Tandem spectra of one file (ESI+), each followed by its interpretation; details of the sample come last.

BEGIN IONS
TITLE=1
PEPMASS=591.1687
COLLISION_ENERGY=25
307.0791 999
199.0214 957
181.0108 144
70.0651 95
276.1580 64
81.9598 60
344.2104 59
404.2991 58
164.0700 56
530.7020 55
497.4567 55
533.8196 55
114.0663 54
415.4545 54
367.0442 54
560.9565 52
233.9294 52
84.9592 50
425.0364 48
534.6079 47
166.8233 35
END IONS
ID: Tentative composition C26H32NaO14+.
Peak formulas, by exact mass: 181.0108 C6H6NaO5+; 199.0214 C6H8NaO6+; 307.0791 C13H16NaO7+; 425.0364 C17H13O13+

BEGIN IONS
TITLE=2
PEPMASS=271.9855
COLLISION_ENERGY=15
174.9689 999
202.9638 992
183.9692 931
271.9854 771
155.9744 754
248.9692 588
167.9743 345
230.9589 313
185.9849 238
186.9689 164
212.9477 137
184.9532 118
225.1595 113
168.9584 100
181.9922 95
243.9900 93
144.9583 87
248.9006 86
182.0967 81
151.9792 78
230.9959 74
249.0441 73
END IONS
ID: Likely inorganic or metal-containing ion.

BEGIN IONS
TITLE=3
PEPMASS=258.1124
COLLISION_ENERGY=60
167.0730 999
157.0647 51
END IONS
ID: Tentative composition C15H16NO3+.
Peak formulas, by exact mass: 157.0647 C11H9O+; 167.0730 C12H9N+•

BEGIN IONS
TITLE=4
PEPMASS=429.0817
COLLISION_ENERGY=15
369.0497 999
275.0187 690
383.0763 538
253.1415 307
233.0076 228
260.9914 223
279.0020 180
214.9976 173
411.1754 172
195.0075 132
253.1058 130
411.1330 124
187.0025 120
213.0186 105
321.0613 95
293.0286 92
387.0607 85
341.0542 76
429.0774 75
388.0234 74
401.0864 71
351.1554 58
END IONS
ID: Candidate ion formulas, none certain: C13H21N2O12S+ (78% of fragment height). Mass differences fit CH2O2 to 383.0763.

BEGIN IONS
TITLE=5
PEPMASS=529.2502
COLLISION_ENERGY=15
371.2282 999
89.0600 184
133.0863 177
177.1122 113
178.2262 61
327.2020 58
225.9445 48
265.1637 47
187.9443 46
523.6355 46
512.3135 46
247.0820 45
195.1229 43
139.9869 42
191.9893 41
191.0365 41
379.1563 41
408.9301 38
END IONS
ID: By mass alone: 133.0863 C6H13O3+, 89.0600 C4H9O2+. Often a marker: 133.0863 (polyethylene glycol unit), 89.0600 (polyethylene glycol unit); isomers are possible.

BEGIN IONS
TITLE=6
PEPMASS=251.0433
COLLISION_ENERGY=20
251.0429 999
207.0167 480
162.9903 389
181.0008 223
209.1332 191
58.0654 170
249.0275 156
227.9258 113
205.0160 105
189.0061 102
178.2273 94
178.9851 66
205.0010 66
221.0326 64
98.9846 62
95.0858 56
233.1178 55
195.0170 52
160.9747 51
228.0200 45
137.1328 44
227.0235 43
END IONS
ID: Mass differences fit CH2O to 221.0326, C2H6O to 205.0010. By mass alone: 58.0654 C3H8N+.

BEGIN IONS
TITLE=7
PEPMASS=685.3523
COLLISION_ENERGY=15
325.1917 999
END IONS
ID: Candidate ion formulas, none certain: C37H53N2O8S+ (59% of fragment height).

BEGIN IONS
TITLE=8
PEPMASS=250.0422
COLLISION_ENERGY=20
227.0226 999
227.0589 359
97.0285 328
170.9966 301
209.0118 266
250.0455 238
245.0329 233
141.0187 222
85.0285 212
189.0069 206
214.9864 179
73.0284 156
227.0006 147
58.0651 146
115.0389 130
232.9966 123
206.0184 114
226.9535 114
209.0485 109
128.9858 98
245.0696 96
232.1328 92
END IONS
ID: By mass alone: 141.0187 C6H5O4+, 115.0389 C5H7O3+, 97.0285 C5H5O2+, 85.0285 C4H5O2+, 73.0284 C3H5O2+.

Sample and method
Study organism: Homo sapiens
Study: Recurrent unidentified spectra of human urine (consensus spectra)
